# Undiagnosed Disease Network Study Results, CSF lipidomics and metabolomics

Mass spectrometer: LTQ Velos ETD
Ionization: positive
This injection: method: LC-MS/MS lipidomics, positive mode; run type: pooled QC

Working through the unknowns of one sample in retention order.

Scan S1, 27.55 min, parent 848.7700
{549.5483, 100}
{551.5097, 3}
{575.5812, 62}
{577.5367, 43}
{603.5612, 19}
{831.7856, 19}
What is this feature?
Composition C53H102NO6+; not identified further. This scan alone may not settle the call.

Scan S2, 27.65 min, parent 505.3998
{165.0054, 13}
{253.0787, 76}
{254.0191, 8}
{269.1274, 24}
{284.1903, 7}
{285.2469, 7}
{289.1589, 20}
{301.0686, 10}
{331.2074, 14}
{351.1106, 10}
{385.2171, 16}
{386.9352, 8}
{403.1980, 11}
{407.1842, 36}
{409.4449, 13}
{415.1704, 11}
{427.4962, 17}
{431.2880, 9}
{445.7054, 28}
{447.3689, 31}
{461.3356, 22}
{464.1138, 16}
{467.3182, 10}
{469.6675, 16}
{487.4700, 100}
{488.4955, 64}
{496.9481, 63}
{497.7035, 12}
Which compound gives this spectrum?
Ion formula probably C30H53N2O4+. This scan alone may not settle the call. Some main peaks are unassigned, so the spectrum may be mixed.

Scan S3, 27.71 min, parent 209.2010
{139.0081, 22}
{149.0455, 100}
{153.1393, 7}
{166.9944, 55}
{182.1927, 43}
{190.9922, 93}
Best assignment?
Composition C13H25N2+; not identified further. This scan alone may not settle the call. Some main peaks are unassigned, so the spectrum may be mixed.
